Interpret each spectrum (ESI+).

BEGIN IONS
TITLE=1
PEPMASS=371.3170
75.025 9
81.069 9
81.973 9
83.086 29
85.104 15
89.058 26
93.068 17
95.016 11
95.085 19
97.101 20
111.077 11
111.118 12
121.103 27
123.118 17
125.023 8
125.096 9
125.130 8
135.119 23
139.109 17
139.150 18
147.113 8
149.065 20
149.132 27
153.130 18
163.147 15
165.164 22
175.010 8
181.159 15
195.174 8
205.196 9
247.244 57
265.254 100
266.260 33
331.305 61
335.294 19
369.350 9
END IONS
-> Neutral losses: 2 H2O to 335.294. Peaks explained: 265.254 C18H33O+, 83.086 C6H11+. Ion formula probably C22H43O4+. RT = 7.5 min

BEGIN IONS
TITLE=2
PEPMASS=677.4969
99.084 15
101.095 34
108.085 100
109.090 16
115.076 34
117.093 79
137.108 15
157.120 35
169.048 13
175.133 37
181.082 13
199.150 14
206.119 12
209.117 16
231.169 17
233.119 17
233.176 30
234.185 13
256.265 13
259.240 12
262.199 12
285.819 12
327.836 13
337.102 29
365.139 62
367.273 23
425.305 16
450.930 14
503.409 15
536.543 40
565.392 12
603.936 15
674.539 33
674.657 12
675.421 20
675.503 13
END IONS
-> Low-mass fragments fit 137.108 C8H13N2+, 115.076 C6H11O2+. RT = 7.9 min

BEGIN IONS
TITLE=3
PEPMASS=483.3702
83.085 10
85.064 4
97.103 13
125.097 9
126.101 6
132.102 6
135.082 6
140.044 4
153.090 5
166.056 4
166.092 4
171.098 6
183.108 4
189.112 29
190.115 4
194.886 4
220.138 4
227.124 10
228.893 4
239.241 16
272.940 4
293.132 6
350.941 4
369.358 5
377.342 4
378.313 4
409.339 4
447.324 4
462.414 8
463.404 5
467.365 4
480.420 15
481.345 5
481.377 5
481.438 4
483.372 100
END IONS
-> Ion formula probably C28H51O6+. This ion alone may not settle the call. RT = 7.4 min

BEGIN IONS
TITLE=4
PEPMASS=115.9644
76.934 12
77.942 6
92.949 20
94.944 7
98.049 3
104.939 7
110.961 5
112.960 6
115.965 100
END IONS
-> Likely inorganic or metal-containing ion. A better scan would help confirm this. RT = 7.8 min

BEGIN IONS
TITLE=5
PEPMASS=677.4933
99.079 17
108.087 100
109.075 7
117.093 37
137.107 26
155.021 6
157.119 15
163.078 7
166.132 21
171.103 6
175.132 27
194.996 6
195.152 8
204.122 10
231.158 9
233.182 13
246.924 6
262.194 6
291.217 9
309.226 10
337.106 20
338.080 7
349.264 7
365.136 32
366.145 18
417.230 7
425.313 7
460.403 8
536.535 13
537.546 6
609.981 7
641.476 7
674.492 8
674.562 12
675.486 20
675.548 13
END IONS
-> Low-mass fragments fit 171.103 C9H15O3+, 137.107 C8H13N2+. RT = 7.9 min

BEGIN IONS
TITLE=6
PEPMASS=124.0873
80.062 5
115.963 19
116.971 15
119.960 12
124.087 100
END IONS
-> Ion formula probably C6H10N3+. RT = 7.8 min

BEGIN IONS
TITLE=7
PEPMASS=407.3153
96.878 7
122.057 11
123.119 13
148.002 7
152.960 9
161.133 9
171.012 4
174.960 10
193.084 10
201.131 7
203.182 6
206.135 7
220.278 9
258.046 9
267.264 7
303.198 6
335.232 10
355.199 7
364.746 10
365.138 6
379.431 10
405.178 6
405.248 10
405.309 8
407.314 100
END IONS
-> Ion formula probably C23H44NaO4+. This ion alone may not settle the call. RT = 7.8 min

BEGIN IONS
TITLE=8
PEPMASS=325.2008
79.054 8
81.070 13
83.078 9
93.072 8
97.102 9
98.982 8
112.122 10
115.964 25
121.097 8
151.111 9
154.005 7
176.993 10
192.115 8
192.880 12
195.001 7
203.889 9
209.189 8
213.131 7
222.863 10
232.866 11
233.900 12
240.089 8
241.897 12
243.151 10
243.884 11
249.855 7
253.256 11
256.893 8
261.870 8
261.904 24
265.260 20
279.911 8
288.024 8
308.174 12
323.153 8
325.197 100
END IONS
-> Neutral losses: NH3 to 308.174. Low-mass fragments fit 97.102 C7H13+, 81.070 C6H9+, 79.054 C6H7+. RT = 7.4 min

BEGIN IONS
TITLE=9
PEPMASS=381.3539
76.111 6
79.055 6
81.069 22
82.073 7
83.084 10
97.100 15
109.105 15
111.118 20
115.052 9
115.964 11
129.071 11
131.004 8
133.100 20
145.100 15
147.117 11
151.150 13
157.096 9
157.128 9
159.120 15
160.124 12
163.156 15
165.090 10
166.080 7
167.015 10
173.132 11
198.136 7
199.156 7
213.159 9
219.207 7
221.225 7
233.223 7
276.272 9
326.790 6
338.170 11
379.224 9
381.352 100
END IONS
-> Main product ions: 111.118 C8H15+, 97.100 C7H13+, 81.069 C6H9+. Ion formula probably C28H45+. RT = 7.8 min

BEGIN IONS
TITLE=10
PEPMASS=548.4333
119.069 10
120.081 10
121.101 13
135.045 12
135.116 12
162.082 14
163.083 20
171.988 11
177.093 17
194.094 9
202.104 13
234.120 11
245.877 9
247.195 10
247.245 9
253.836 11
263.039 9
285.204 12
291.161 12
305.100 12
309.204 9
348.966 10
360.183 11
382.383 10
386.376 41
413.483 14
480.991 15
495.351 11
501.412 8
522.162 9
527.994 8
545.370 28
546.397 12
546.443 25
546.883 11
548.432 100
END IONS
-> Low-mass fragments fit 121.101 C9H13+, 120.081 C8H10N+, 119.069 C5H11O3+. Commonly read as 120.081 (phenylalanine immonium), though other structures fit. RT = 7.5 min

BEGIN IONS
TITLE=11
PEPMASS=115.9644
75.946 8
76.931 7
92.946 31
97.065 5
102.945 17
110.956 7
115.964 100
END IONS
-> Likely inorganic or metal-containing ion. RT = 7.8 min

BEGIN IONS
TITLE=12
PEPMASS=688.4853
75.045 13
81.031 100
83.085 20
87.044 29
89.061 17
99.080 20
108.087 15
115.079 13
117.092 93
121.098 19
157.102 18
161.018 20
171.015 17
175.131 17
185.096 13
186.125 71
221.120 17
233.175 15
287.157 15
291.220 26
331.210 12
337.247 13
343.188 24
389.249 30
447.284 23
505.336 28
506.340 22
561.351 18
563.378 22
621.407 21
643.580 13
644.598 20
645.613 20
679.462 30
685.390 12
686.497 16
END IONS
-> Low-mass fragments fit 157.102 C12H13+, 87.044 C4H7O2+, 83.085 C6H11+. RT = 7.9 min

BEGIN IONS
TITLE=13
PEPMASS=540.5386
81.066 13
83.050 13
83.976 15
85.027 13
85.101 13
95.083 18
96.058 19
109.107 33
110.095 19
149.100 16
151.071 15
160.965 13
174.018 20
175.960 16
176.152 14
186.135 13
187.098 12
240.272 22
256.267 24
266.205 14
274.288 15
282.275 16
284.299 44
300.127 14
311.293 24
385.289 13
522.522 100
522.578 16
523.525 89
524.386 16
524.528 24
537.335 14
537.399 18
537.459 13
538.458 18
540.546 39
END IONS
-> Fragments: 522.522 C34H68NO2+, 85.101 C6H13+, 83.050 C5H7O+. Tentatively the lipid Cer 34:0;O2 (C34H69NO3, [M+H]+). Some main peaks are unassigned, so the spectrum may be mixed. RT = 7.7 min

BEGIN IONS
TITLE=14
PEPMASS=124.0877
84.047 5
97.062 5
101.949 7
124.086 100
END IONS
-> Ion formula probably C6H10N3+. A better scan would help confirm this. RT = 7.7 min

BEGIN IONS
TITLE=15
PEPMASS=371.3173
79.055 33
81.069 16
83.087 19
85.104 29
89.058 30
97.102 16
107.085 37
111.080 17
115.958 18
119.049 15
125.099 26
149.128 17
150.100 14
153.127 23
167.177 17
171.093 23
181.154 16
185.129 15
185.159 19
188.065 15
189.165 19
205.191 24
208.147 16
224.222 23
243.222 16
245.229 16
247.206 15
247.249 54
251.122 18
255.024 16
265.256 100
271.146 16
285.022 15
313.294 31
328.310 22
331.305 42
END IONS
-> Assigned ions: 153.127 C10H17O+, 107.085 C8H11+, 79.055 C6H7+. Ion formula probably C22H43O4+. Some main peaks are unassigned, so the spectrum may be mixed. RT = 7.5 min

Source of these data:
Organism or sample type: Homo sapiens
Instrument: maXis
Material: stool
Recent antibiotic use: <1 month
Extract: ethanol extraction
Data set: CMI - UVA Fecal Metabolomics 10.11.2018
